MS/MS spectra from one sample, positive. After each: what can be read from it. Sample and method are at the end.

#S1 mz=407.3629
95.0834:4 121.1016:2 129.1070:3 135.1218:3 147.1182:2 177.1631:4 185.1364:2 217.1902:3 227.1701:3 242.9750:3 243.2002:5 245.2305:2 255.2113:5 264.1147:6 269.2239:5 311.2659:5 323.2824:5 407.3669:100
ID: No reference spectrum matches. No confident formula. Small ions: 121.1016 C9H13+. tR 9.2 min.

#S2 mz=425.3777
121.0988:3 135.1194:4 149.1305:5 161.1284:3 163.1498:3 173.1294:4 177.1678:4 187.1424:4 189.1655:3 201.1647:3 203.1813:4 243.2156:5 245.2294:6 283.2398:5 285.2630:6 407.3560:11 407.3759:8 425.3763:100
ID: The ion is C30H49O+. tR 9.2 min.

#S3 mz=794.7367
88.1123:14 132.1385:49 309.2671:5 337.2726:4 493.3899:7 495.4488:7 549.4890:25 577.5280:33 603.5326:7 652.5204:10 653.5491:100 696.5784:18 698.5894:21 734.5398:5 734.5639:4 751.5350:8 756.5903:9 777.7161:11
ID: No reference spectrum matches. No confident formula. Small ions: 132.1385 C7H18NO+, 88.1123 C5H14N+. tR 9.2 min.

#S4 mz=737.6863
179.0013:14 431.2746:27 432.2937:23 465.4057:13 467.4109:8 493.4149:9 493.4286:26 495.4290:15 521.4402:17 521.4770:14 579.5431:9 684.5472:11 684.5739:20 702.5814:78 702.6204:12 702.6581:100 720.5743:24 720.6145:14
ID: Tentative composition C46H90NO5+. The selected precursor is its M+1 isotope peak. tR 9.5 min.

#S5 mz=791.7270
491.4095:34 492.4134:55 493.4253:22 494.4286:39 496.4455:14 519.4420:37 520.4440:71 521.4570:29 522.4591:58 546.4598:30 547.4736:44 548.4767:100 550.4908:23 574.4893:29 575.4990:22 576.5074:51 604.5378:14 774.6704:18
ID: Tentative composition C49H95N2O5+. This ion alone may not settle the call. tR 9.7 min.

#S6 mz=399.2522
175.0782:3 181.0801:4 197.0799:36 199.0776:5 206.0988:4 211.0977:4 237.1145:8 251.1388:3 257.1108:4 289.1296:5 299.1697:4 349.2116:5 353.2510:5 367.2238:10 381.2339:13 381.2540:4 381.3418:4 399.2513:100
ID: The ion is C25H35O4+. A better scan would help confirm this. tR 10.0 min.

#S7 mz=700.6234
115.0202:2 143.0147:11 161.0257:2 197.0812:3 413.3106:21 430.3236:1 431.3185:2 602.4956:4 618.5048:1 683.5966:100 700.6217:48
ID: Tentatively octadecyl 3-(3-octadecoxy-3-oxopropyl)sulfanylpropanoate, CCCCCCCCCCCCCCCCCCOC(=O)CCSCCC(=O)OCCCCCCCCCCCCCCCCCC or a related isomer (C42H82O4S, [M+NH4]+). Confidence 0.52. tR 10.0 min.
Ranked candidates for C42H82O4S [M+NH4]+: octadecyl 3-(3-octadecoxy-3-oxopropyl)sulfanylpropanoate, CCCCCCCCCCCCCCCCCCOC(=O)CCSCCC(=O)OCCCCCCCCCCCCCCCCCC: 52%; CC(C)CCCCCCCCCCCCCCCOC(=O)CCSCCC(=O)OCCCCCCCCCCCCCCCC(C)C: 11%; something else: 37%
Peak assignments: 683.5966: C42H83O4S+ loss of NH3; 700.6217: precursor

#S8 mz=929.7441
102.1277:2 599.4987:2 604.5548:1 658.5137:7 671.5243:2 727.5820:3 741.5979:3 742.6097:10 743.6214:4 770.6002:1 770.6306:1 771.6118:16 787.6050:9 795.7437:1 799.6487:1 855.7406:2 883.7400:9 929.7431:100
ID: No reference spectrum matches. No confident formula. Mass differences fit CH2O2 to 883.7400. Small ions: 102.1277 C6H16N+. tR 10.1 min.

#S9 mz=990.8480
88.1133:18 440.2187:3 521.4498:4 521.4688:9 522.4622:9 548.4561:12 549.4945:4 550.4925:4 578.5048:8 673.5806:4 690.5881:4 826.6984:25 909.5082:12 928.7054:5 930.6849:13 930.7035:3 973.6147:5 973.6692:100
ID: Tentative composition C64H112NO6+. tR 10.1 min.

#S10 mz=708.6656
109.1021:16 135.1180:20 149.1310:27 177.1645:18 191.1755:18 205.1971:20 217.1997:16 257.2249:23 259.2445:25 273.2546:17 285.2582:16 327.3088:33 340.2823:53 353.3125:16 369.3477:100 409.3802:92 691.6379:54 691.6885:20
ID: The ion is C48H86NO2+. tR 10.2 min.

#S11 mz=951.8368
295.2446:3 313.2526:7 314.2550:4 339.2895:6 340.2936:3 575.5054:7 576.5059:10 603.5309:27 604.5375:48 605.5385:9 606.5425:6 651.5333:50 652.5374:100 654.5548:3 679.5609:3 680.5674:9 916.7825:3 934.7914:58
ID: Tentative composition C60H112NaO6+. tR 10.3 min.
Peak assignments: 313.2526: C22H33O+; 339.2895: C21H39O3+; 575.5054: C37H67O4+; 651.5333: C41H72NaO4+; 652.5374: C41H73NaO4+•

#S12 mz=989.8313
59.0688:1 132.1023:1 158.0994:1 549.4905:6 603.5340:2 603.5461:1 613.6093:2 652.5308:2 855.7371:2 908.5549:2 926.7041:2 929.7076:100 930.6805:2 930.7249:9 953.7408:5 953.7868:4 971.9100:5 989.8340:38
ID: Tentative composition C63H109N2O6+. This ion alone may not settle the call. Much of the strong signal is not assigned to this ion. tR 10.4 min.

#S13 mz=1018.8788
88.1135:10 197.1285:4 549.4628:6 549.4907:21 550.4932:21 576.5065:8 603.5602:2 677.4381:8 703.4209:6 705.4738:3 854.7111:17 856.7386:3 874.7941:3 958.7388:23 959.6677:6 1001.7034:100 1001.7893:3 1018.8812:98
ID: Tentative composition C66H116NO6+. tR 10.4 min.

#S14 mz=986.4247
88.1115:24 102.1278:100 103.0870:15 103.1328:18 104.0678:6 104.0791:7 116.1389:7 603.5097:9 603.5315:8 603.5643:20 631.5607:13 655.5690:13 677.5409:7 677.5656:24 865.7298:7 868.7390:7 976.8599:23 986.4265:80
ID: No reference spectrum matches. No confident formula. Small ions: 103.0870 C4H11N2O+, 102.1278 C6H16N+, 88.1115 C5H14N+. tR 10.5 min.

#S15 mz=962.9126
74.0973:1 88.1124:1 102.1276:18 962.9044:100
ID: Tentative composition C61H120NO6+. A better scan would help confirm this. Confidence 0.78. tR 10.8 min.

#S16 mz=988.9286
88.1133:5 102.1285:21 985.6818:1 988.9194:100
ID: Tentative composition C63H122NO6+. A better scan would help confirm this. Confidence 0.89. tR 10.9 min.

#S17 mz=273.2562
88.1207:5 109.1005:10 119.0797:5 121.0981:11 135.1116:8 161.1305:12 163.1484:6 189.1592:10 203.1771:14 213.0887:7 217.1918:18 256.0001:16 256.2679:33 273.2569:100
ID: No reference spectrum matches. No confident formula. Small ions: 163.1484 C12H19+, 109.1005 C8H13+. tR 11.0 min.

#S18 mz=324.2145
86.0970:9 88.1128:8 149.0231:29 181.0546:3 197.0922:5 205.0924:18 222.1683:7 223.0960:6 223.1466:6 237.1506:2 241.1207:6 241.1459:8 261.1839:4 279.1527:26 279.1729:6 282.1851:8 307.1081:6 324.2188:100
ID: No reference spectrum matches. No confident formula. Small ions: 88.1128 C5H14N+, 86.0970 C5H12N+. Often a marker: 86.0970 (leucine or isoleucine immonium); isomers are possible. tR 11.1 min.

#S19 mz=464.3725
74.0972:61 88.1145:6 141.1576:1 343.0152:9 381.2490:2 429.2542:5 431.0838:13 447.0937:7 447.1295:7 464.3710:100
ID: Tentative composition C28H50NO4+. A better scan would help confirm this. Confidence 0.73. tR 11.1 min.
Peak assignments: 74.0972: C4H12N+; 464.3710: precursor

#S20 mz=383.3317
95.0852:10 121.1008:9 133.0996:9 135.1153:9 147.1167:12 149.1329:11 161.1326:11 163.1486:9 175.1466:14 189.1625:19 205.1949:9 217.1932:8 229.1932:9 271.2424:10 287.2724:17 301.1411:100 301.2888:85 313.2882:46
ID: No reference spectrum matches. No confident formula. Small ions: 163.1486 C12H19+, 161.1326 C12H17+, 149.1329 C11H17+, 147.1167 C11H15+, 121.1008 C9H13+, 95.0852 C7H11+. tR 11.4 min.

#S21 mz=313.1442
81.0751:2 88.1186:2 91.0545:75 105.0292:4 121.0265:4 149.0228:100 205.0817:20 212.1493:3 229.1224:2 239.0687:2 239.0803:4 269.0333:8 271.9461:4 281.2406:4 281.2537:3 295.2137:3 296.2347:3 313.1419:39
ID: Tentative composition C19H21O4+. The call may need more than this one scan. Confidence 0.59. tR 11.6 min.
Ranked candidates for C19H20O4 [M+H]+: Benzyl butyl phthalate, CCCCOC(=O)c1ccccc1C(=O)OCc1ccccc1: 48%; something else: 52%
Peak assignments: 91.0545: C7H7+; 149.0228: C8H5O3+ loss of C11H16O; 313.1419: precursor

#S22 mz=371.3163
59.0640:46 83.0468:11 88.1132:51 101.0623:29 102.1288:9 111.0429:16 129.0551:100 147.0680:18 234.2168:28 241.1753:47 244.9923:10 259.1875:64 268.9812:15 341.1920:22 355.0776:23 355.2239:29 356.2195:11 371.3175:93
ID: Tentative composition C22H43O4+. A better scan would help confirm this. tR 11.8 min.

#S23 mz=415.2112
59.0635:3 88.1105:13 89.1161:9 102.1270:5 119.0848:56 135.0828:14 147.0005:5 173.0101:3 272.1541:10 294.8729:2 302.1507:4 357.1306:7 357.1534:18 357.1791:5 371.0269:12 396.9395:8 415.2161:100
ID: Tentative composition C24H31O6+. tR 11.8 min.

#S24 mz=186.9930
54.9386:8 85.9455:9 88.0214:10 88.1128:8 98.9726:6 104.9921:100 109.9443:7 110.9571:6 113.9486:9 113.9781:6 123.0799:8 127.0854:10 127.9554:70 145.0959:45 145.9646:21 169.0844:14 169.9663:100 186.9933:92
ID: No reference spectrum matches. No confident formula. Mass differences fit NH3 to 169.9663. tR 11.9 min.

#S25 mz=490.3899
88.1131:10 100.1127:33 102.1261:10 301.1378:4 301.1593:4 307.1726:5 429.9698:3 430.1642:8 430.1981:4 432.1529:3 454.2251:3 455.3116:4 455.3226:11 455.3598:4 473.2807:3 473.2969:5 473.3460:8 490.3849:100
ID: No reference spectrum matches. No confident formula. Small ions: 100.1127 C6H14N+. tR 12.4 min.

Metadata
Organism: Homo sapiens
Treatment: BSA-oleate
Genotype: PNPLA3 I148M variant overexpression
Strain: HuH-7_Lok
Dose: 200 µM oleate for 24 h
Medium: delipidated serum DMEM
Material: HuH-7_Lok liver cell line cells
Dataset: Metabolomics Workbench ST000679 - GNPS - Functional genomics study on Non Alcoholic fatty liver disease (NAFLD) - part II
